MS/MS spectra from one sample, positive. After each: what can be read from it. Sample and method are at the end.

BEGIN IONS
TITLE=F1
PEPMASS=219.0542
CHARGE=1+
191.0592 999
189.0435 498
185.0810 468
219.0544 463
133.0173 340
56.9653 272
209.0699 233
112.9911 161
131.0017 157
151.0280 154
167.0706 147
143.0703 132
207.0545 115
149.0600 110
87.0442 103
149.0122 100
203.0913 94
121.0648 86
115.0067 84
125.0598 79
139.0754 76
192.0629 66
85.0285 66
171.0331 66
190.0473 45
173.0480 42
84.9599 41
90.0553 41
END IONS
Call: Likely calcium adduct ion: CaC7H15O5+. This scan alone may not settle the call. RT = 41 s

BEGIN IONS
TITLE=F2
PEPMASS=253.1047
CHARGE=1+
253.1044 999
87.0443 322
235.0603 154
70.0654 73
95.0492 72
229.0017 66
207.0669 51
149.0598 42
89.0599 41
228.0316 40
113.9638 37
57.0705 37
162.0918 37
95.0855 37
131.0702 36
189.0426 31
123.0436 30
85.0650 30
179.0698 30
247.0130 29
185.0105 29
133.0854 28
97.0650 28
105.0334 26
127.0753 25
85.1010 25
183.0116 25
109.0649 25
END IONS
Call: Small ions: 97.0650 C6H9O+, 95.0855 C7H11+, 89.0599 C4H9O2+, 87.0443 C4H7O2+, 85.1010 C6H13+, 70.0654 C4H8N+, 57.0705 C4H9+. No confident formula. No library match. RT = 45 s

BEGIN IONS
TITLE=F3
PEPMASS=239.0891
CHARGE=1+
239.0891 999 C10H16NaO5+ (precursor)
195.1228 558
89.0598 325 C4H9O2+
105.0336 207 C7H5O+
163.0755 204 C10H11O2+
133.0860 187 C6H13O3+
59.0497 103 C3H7O+
221.0789 47 C10H14NaO4+
177.1123 39
181.0477 37 C7H10NaO4+
107.0705 34 C4H11O3+
215.0228 27
149.0600 24 C9H9O2+
151.0967 23 C6H15O4+
150.0549 23
217.0384 20
189.0436 20
164.0787 20
106.0369 18
END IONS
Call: Tentative composition C10H16NaO5+. This scan alone may not settle the call. RT = 40 s

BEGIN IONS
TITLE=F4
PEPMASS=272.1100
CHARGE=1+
87.0442 999 C4H7O2+
201.0431 482
153.0543 461 C8H9O3+
199.0942 353 C8H16NaO4+
84.9600 316
239.0895 314
99.0442 307 C5H7O2+
109.0648 291 C7H9O+
169.0493 275 C8H9O4+
240.0850 268 C9H15NNaO5+
162.0917 255
197.0489 253
227.0584 164
167.0702 160 C9H11O3+
95.0492 146 C6H7O+
131.0701 143 C6H11O3+
255.1222 138
215.0594 133
155.0820 132
127.0752 129 C7H11O2+
109.1012 115 C8H13+
171.0665 115
248.9008 114
170.0578 110
97.0648 109 C6H9O+
181.0491 109 C9H9O4+
81.0700 106 C6H9+
192.9107 104
END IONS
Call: Tentative composition C10H19NNaO6+. Another ion of the same compound would help confirm this. RT = 38 s

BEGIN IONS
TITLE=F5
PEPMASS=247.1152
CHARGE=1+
215.0893 999 C8H16NaO5+
247.1152 544 C9H20NaO6+ (precursor)
201.0437 102
216.0930 91
219.0541 76
185.1173 66
167.1065 64
84.9599 45
109.0651 42 C7H9O+
229.0390 38
155.1069 37
85.0648 33
207.0609 32
195.1016 32
END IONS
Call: Tentative composition C9H20NaO6+. This scan alone may not settle the call. RT = 44 s

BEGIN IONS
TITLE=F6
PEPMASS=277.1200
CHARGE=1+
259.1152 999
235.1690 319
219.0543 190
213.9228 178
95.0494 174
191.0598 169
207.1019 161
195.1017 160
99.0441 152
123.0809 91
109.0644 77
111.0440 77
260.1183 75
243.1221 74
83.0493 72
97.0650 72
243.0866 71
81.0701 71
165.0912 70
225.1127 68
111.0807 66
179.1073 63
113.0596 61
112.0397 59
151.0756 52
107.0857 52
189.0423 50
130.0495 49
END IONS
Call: Small ions: 123.0809 C8H11O+, 112.0397 C5H6NO2+, 107.0857 C8H11+, 95.0494 C6H7O+, 81.0701 C6H9+. No confident formula. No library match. RT = 41 s

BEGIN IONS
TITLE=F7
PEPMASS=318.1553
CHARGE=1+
85.0286 999 C4H5O2+
121.0649 819 C8H9O+
145.0497 512 C6H9O4+
127.0390 321 C6H7O3+
97.0285 245 C5H5O2+
180.0867 180 C6H14NO5+
69.0340 156 C4H5O+
149.0597 152 C9H9O2+
187.0755 151 C12H11O2+
205.0857 132 C12H13O3+
150.0635 123
99.0438 105 C5H7O2+
229.0873 89 C14H13O3+
109.0288 83 C6H5O2+
151.0650 59
61.0290 58 C2H5O2+
91.0393 56 C3H7O3+
318.1556 56 C14H24NO7+ (precursor)
159.0806 47 C11H11O+
105.0332 39
122.0683 36
265.1075 36
247.0948 35
245.0704 32
146.0538 32
END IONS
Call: [M+NH4]+ of C14H20O7; a weak lead is Salidroside, OCC1OC(OCCc2ccc(O)cc2)C(O)C(O)C1O or something close to it. RT = 40 s.
Structure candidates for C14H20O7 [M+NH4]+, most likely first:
- Salidroside, OCC1OC(OCCc2ccc(O)cc2)C(O)C(O)C1O: 0.68
- OCCc1ccc(OC2OC(CO)C(O)C(O)C2O)cc1: 0.09
- not listed: 0.23

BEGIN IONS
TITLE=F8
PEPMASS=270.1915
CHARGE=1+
175.0967 999 C8H15O4+
87.0443 488 C4H7O2+
201.0433 275
247.0493 179
229.0384 170
219.0541 139
239.0892 138
69.0339 122 C4H5O+
84.9598 121
59.0496 104 C3H7O+
253.1047 102
81.0701 102 C6H9+
176.1002 100
167.0699 86
95.0855 53 C7H11+
151.0750 49
230.0231 44
193.1064 43 C8H17O5+
95.0489 43 C6H7O+
85.0287 42 C4H5O2+
197.0809 42
97.0650 41 C6H9O+
200.0132 41
57.0705 40
89.0597 39
55.9348 38
187.0274 37
55.0547 35
END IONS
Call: Tentative composition C11H28NO6+. RT = 44 s

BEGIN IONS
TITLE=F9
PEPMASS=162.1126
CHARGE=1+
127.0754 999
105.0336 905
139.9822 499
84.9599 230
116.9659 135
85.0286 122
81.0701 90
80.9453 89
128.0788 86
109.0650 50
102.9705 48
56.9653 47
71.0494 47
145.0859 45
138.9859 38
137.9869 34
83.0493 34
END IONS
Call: Likely formula C7H12O3 ([M+NH4]+, ion C7H16NO3+). Some main peaks are unassigned, so the spectrum may be mixed. RT = 40 s

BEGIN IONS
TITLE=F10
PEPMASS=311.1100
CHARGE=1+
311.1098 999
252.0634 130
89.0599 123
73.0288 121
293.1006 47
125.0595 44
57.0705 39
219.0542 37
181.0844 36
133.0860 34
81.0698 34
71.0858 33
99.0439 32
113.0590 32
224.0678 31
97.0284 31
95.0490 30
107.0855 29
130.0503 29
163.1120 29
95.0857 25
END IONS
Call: Mass differences fit H2O to 293.1006. Small ions: 130.0503 C5H8NO3+, 107.0855 C8H11+, 95.0857 C7H11+, 89.0599 C4H9O2+, 81.0698 C6H9+, 73.0288 C3H5O2+, 71.0858 C5H11+, 57.0705 C4H9+. No confident formula. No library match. RT = 43 s

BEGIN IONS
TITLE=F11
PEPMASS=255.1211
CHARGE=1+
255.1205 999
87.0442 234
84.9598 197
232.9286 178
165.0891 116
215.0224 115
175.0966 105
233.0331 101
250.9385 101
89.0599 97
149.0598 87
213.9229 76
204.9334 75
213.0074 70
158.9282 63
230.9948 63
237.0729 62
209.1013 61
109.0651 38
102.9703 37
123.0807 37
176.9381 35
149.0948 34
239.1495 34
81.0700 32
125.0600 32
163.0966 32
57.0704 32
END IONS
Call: Tentative composition C11H20NaO5+. This scan alone may not settle the call. RT = 39 s

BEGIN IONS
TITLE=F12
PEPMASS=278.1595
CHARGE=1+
149.0234 999 C8H5O3+
259.1156 769
233.0687 663
123.0443 660 C7H7O2+
251.0799 364
57.0704 313 C4H9+
195.1018 294 C11H15O3+
95.0492 291 C6H7O+
207.1018 278 C12H15O3+
235.1695 270
213.9223 257
207.0539 246
219.0547 237
99.0440 233 C5H7O2+
179.1066 194 C11H15O2+
97.0649 138 C6H9O+
163.0278 136
225.1120 130 C12H17O4+
183.1017 119 C10H15O3+
81.0700 117 C6H9+
95.0856 105 C7H11+
189.0437 103
197.1175 98 C11H17O3+
85.0287 90 C4H5O2+
86.0600 90
137.0596 89 C8H9O2+
109.0648 87 C7H9O+
115.0754 85 C6H11O2+
END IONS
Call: Likely formula C12H20O6 ([M+NH4]+, ion C12H24NO6+). RT = 39 s

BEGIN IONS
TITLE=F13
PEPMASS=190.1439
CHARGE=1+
167.9771 999
81.0701 708 C6H9+
125.0598 700
139.9821 593
99.0440 550 C5H7O2+
95.0492 549 C6H7O+
155.0706 425
111.0807 413 C7H11O+
56.9653 348
113.0598 338 C6H9O2+
125.0961 313 C8H13O+
97.0649 299 C6H9O+
79.0546 280 C6H7+
116.9664 277
153.0913 264
83.0494 262 C5H7O+
69.0338 259 C4H5O+
127.0756 238 C7H11O2+
97.1014 228 C7H13+
109.0647 221 C7H9O+
129.0547 221
111.0440 213
55.0548 210 C4H7+
121.0647 209
145.1013 206
87.0442 198 C4H7O2+
93.0699 180 C7H9+
137.0598 179
END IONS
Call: Likely formula C9H16O3 ([M+NH4]+, ion C9H20NO3+). RT = 38 s

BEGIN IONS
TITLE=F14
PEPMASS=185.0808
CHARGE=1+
121.0648 999 C8H9O+
125.0598 924 C7H9O2+
84.9599 826
149.0599 642 C9H9O2+
109.0649 627 C7H9O+
98.0602 571
85.0286 563 C4H5O2+
139.0755 530 C8H11O2+
93.0700 473 C7H9+
153.0550 445 C8H9O3+
79.0545 442 C6H7+
97.0649 430 C6H9O+
167.0705 404 C9H11O3+
167.1068 404
85.0650 391 C5H9O+
166.0860 389
117.9799 375
185.0805 360 C9H13O4+ (precursor)
107.0856 355 C8H11+
107.0493 354 C7H7O+
55.0184 342 C3H3O+
125.0962 328
81.0701 273 C6H9+
149.0962 272
95.0493 259 C6H7O+
113.0961 254 C7H13O+
95.0856 244 C7H11+
87.0442 244 C4H7O2+
END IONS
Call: Likely formula C9H12O4 ([M+H]+, ion C9H13O4+). RT = 46 s

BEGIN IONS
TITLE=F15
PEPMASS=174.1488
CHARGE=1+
174.1490 999 C9H20NO2+ (precursor)
74.0604 518 C3H8NO+
87.0442 449 C4H7O2+
97.0649 371 C6H9O+
150.0144 311
99.0442 309
115.0755 298 C6H11O2+
155.1068 258
85.0286 186 C4H5O2+
95.0857 172 C7H11+
127.0753 171
99.0805 169 C6H11O+
109.0649 166
71.0495 156 C4H7O+
105.0386 152
157.0495 140
122.0196 140
111.0806 128 C7H11O+
156.1385 127 C9H18NO+
139.0755 125
56.9653 124
81.0701 120 C6H9+
85.0651 119 C5H9O+
93.0700 118 C7H9+
97.0285 112
83.0493 109 C5H7O+
155.0703 99
113.0236 98
END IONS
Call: Tentatively CC1(C)CC(O)CC(C)(C)N1O (C9H19NO2, [M+H]+). RT = 41 s.
Structure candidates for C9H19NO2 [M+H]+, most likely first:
- CC1(C)CC(O)CC(C)(C)N1O: 0.55
- 3,3,7,7-tetramethyloxazepan-5-ol, CC1(C)CC(O)CC(C)(C)ON1: 0.03
- not listed: 0.42

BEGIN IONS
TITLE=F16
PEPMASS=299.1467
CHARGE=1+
299.1454 999 C13H24NaO6+ (precursor)
87.0443 149 C4H7O2+
187.0279 71
167.0708 56
219.1226 52 C10H19O5+
89.0598 38 C4H9O2+
241.1040 35 C10H18NaO5+
205.0381 35
131.0699 30 C6H11O3+
281.1343 28 C13H22NaO5+
133.0865 24 C6H13O3+
229.0018 13
215.0003 12
235.0596 12
281.1002 12
237.1329 11 C10H21O6+
247.0113 11
181.0495 11
149.0594 9 C9H9O2+
283.1773 8
107.0851 8 C8H11+
225.0748 8 C9H14NaO5+
95.0856 8 C7H11+
127.0754 8 C7H11O2+
109.1010 7 C8H13+
202.1077 7
182.1638 7
209.0467 7
END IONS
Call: Tentative composition C13H24NaO6+. This scan alone may not settle the call. RT = 45 s

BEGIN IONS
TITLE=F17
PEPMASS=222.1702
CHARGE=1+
141.0910 999 C8H13O2+
97.0651 359 C6H9O+
186.0848 287
73.0287 268 C3H5O2+
90.9768 267
203.0655 244
99.0442 220 C5H7O2+
123.0806 181 C8H11O+
159.1016 181 C8H15O3+
89.0599 155 C4H9O2+
95.0856 149 C7H11+
205.1223 148
107.0855 143 C8H11+
81.0701 130 C6H9+
58.0656 128
109.0650 126 C7H9O+
95.0493 122 C6H7O+
71.0495 120 C4H7O+
165.0912 118
137.0601 115
56.9654 115
147.0806 114
85.0287 113 C4H5O2+
178.1228 112
105.0703 112 C8H9+
199.9966 110
119.0491 109
163.1122 107
END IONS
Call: Likely formula C10H20O4 ([M+NH4]+, ion C10H24NO4+). RT = 45 s

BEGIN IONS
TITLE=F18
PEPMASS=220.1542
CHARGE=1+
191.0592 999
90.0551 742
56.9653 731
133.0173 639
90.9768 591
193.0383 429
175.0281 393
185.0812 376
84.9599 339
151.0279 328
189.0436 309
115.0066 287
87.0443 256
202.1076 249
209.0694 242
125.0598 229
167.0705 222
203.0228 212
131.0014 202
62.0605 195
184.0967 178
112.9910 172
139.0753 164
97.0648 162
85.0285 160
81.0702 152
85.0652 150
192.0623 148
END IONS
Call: Tentative composition C10H22NO4+. This scan alone may not settle the call. Some main peaks are unassigned, so the spectrum may be mixed. RT = 39 s

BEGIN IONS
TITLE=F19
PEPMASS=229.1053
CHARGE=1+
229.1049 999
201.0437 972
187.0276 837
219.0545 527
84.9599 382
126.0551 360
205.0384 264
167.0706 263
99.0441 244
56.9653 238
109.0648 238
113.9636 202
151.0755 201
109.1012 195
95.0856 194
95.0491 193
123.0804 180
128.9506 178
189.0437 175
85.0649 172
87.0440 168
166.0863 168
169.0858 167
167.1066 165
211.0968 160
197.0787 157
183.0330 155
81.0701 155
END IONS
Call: Composition C9H18NaO5+; not identified further. This scan alone may not settle the call. RT = 44 s

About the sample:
Sample origin: Homo sapiens
Mass spectrometer: Q Exactive
Time: day 7
Extract: ethanol-water (9:1)
Method: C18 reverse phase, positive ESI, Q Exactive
Material: arm skin swab
